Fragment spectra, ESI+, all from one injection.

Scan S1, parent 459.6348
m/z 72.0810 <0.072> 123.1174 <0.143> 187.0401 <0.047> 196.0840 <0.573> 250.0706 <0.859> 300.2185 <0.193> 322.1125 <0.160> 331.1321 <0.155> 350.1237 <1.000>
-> Low-mass fragments fit 123.1174 C9H15+, 72.0810 C4H10N+.

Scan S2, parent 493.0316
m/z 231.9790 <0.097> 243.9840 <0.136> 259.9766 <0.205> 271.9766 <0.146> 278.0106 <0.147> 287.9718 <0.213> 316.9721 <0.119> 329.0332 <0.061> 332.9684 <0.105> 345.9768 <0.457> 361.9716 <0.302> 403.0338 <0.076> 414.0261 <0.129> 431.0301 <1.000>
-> Likely inorganic or metal-containing ion. Confidence 0.65.

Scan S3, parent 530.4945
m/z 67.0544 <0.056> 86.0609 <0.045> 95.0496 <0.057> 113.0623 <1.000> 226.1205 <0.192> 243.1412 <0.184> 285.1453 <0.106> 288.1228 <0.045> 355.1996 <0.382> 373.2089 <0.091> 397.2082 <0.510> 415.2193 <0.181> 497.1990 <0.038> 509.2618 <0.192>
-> Low-mass fragments fit 95.0496 C6H7O+, 67.0544 C5H7+.

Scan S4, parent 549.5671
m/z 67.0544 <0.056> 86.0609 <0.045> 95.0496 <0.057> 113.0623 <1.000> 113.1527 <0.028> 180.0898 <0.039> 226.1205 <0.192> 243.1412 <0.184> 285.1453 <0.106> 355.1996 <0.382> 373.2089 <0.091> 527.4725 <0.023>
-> Low-mass fragments fit 95.0496 C6H7O+, 67.0544 C5H7+.

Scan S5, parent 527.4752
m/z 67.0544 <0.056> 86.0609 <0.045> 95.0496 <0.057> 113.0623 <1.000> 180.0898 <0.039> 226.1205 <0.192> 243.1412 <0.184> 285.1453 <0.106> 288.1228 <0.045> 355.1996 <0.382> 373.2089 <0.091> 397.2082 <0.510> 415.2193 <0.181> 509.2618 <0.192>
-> Low-mass fragments fit 95.0496 C6H7O+, 67.0544 C5H7+.

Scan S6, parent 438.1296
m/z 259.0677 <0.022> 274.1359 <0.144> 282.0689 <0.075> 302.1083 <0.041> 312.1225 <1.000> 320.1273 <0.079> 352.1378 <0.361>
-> Candidate ion formulas, none certain: C19H26ClNNaO7+ (100% of fragment height).

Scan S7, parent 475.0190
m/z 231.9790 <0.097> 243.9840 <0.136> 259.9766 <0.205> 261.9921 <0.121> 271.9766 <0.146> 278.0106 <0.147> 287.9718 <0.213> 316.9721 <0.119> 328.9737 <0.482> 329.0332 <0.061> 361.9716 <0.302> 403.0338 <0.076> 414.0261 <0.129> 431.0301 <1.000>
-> Likely inorganic or metal-containing ion. Confidence 0.65.

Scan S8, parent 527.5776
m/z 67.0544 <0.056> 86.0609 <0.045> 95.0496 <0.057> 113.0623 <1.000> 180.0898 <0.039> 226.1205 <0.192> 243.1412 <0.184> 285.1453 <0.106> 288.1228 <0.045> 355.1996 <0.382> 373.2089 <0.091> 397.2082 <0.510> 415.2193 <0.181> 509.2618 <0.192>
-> Low-mass fragments fit 95.0496 C6H7O+, 67.0544 C5H7+.
